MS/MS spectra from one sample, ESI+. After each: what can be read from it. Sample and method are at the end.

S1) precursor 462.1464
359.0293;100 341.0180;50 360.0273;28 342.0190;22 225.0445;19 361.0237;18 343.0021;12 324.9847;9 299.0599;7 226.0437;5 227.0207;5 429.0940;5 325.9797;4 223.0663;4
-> Likely siloxane background ion. Confidence 0.95. Observed at 10.1 min.

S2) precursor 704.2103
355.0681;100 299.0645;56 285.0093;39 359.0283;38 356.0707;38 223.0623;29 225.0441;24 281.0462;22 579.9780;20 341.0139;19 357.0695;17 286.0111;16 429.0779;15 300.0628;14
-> Likely siloxane background ion. Confidence 0.95. Observed at 10.2 min.

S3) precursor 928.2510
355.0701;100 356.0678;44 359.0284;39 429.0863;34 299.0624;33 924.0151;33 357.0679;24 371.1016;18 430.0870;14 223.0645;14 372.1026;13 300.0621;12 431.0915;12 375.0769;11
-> Likely siloxane background ion. Confidence 0.95. Observed at 10.2 min.

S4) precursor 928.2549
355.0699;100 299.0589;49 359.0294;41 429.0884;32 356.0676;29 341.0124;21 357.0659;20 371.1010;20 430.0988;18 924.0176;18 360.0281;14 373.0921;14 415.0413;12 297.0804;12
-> Likely siloxane background ion. Confidence 0.95. Observed at 10.2 min.

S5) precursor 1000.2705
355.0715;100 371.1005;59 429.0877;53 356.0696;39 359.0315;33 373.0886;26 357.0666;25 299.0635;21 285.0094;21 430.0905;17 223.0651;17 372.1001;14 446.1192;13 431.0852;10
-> Likely siloxane background ion. Confidence 0.95. Observed at 10.3 min.

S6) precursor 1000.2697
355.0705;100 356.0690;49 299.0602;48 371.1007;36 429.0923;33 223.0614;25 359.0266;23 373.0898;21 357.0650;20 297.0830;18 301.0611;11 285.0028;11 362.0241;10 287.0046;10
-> Likely siloxane background ion. Confidence 0.95. Observed at 10.3 min.

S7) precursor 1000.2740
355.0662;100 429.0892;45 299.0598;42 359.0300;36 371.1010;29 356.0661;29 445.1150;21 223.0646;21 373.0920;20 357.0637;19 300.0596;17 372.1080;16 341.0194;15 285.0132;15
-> Likely siloxane background ion. Confidence 0.95. Observed at 10.4 min.

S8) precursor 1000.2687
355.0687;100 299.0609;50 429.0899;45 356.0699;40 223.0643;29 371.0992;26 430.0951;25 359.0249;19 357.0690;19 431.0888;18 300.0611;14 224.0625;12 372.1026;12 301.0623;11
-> Likely siloxane background ion. Confidence 0.95. Observed at 10.5 min.

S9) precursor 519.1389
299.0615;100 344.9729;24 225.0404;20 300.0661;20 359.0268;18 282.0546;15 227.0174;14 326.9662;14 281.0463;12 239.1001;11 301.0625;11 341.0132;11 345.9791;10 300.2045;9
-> Likely siloxane background ion. Confidence 0.95. Observed at 10.6 min.

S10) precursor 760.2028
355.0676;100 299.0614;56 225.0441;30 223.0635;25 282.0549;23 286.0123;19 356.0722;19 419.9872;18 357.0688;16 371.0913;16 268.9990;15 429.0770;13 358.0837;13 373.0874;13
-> Likely siloxane background ion. This scan alone may not settle the call. Confidence 0.93. Observed at 10.7 min.

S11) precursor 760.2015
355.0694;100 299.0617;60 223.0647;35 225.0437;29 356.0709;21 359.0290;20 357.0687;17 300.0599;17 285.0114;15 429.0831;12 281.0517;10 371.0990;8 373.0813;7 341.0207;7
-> Likely siloxane background ion. Confidence 0.95. Observed at 10.8 min.

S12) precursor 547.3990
305.1375;100 [C17H21O5+] 193.0125;54 [C9H5O5+] 306.1380;12 323.1476;8 [C17H23O6+] 194.0167;7 324.1494;2 394.9892;2 355.1469;2 531.3068;2 258.0462;2 453.4033;2 528.4752;2 241.1043;2 545.5667;2
-> Ion C33H55O6+, likely [M+H]+ of C33H54O6; structure open. Likely class: Benzene and substituted derivatives. Confidence 0.97. Observed at 10.8 min.
Possible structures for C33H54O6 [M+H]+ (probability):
- Tris(2-ethylhexyl)trimellitate, CCCCC(CC)COC(=O)c1ccc(C(=O)OCC(CC)CCCC)c(C(=O)OCC(CC)CCCC)c1: 0.27
- trioctyl benzene-1,2,4-tricarboxylate, CCCCCCCCOC(=O)c1ccc(C(=O)OCCCCCCCC)c(C(=O)OCCCCCCCC)c1: 0.19
- tris(6-methylheptyl) benzene-1,2,4-tricarboxylate, CC(C)CCCCCOC(=O)c1ccc(C(=O)OCCCCCC(C)C)c(C(=O)OCCCCCC(C)C)c1: 0.05
- trioctan-2-yl benzene-1,2,4-tricarboxylate, CCCCCCC(C)OC(=O)c1ccc(C(=O)OC(C)CCCCCC)c(C(=O)OC(C)CCCCCC)c1: 0.04
- other: 0.45

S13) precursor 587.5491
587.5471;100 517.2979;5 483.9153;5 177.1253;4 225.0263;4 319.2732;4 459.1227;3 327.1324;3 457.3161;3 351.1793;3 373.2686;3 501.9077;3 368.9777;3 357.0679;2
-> The ion is C36H72N2NaO2+. This ion alone may not settle the call. Observed at 10.9 min.

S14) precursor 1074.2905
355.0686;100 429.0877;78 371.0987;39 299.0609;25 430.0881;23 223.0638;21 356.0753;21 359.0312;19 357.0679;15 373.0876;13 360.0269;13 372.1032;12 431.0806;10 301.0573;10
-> Likely siloxane background ion. Confidence 0.95. Observed at 11.1 min.

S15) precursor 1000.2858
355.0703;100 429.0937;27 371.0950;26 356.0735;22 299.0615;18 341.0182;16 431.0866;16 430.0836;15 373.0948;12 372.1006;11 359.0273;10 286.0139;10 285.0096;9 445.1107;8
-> Likely siloxane background ion. Confidence 0.95. Observed at 11.1 min.

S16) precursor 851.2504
808.0009;100 355.0726;48 359.0266;25 809.0061;20 357.0705;18 303.0202;18 299.0586;16 [C7H16NaO11+] 429.0916;15 415.0378;14 475.0117;14 372.1046;12 [C16H20O10+•] 341.0249;11 [C15H10NaO8+] 285.0119;9 396.3715;9
-> Ion formula probably C44H44NaO16+. This scan alone may not settle the call. Confidence 0.80. Observed at 11.2 min.

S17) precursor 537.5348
282.2798;100 [C18H36NO+] 281.2937;25 [C18H37N2+] 299.3079;19 299.0602;16 283.2769;11 364.9938;8 341.0256;8 244.8554;8 227.0656;7 384.9854;7 441.3109;7 175.0111;6 347.1806;5 449.1350;5
-> [M+H]+ of C34H68N2O2; a weak lead is N-[2-(hexadecanoylamino)ethyl]hexadecanamide, CCCCCCCCCCCCCCCC(=O)NCCNC(=O)CCCCCCCCCCCCCCC or something close to it. This scan alone may not settle the call. Confidence 0.70. Observed at 11.3 min.
Possible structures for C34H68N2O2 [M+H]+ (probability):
- N-[2-(hexadecanoylamino)ethyl]hexadecanamide, CCCCCCCCCCCCCCCC(=O)NCCNC(=O)CCCCCCCCCCCCCCC: 0.70
- other: 0.30

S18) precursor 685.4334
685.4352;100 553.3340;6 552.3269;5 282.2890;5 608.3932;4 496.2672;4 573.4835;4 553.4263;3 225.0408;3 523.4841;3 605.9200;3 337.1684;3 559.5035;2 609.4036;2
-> Ion formula probably C42H63NaO4P+. This scan alone may not settle the call. Observed at 11.3 min.

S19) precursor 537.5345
282.2782;100 [C18H36NO+] 283.2821;20 281.2950;14 [C18H37N2+] 299.3043;9 [C18H39N2O+] 310.3133;4 254.2474;3 300.3034;3 284.2822;2 175.0152;2 311.3098;1
-> [M+H]+ of C34H68N2O2; a weak lead is N-[2-(hexadecanoylamino)ethyl]hexadecanamide, CCCCCCCCCCCCCCCC(=O)NCCNC(=O)CCCCCCCCCCCCCCC or something close to it. Likely class: Fatty Acyls. Confidence 0.68. Observed at 11.4 min.
Possible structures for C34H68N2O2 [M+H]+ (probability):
- N-[2-(hexadecanoylamino)ethyl]hexadecanamide, CCCCCCCCCCCCCCCC(=O)NCCNC(=O)CCCCCCCCCCCCCCC: 0.68
- other: 0.32

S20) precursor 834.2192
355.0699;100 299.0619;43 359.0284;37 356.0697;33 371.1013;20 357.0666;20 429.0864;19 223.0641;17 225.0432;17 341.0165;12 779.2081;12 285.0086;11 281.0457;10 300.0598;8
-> Likely siloxane background ion. Confidence 0.95. Observed at 11.4 min.

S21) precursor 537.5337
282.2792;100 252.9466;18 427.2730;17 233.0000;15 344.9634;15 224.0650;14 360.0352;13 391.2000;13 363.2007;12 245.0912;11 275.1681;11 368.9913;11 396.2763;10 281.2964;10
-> Ion formula probably C34H69N2O2+. Much of the strong signal is not assigned to this ion. Observed at 11.6 min.

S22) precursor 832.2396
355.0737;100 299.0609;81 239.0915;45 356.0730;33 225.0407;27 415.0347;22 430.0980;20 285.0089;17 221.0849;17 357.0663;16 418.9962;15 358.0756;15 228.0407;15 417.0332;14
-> Likely siloxane background ion. This scan alone may not settle the call. Confidence 0.93. Observed at 11.7 min.

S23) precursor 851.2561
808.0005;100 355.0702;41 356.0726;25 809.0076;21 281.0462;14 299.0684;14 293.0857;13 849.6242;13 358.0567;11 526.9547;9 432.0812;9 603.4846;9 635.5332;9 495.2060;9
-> Ion formula probably C44H44NaO16+. This scan alone may not settle the call. Observed at 11.7 min.

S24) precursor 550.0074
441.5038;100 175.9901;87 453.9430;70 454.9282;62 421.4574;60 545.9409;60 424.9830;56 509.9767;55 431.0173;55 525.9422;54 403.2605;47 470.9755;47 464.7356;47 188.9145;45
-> Likely inorganic or metal-containing ion. Confidence 0.65. Observed at 12.3 min.

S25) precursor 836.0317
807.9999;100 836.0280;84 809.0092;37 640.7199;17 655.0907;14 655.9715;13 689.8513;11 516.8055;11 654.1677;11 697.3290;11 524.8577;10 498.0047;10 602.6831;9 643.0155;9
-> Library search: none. Formula: undetermined. Mass differences fit C2H4 to 807.9999, C6H12O6 to 655.9715. Observed at 12.4 min.

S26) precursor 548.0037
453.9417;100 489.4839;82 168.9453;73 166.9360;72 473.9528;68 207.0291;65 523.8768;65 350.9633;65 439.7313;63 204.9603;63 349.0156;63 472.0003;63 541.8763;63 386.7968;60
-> Likely inorganic or metal-containing ion. Confidence 0.65. Observed at 12.5 min.

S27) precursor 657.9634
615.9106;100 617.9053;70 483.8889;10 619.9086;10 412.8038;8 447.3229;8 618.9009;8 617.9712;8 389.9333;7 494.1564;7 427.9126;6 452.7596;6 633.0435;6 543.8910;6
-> Likely inorganic or metal-containing ion. Confidence 0.65. Observed at 12.5 min.

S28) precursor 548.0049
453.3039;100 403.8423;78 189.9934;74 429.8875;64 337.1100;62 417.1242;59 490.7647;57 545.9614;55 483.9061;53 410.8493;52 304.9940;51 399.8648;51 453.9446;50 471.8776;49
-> Likely inorganic or metal-containing ion. Confidence 0.65. Observed at 12.5 min.

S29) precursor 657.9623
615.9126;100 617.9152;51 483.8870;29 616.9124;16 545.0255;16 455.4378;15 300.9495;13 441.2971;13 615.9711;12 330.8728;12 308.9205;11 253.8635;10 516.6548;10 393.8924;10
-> Likely inorganic or metal-containing ion. Confidence 0.65. Observed at 12.6 min.

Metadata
Acquired on: maXis
Sample metadata: method: C18 reversed phase, ESI, maXis Q-TOF; run type: blank
Title: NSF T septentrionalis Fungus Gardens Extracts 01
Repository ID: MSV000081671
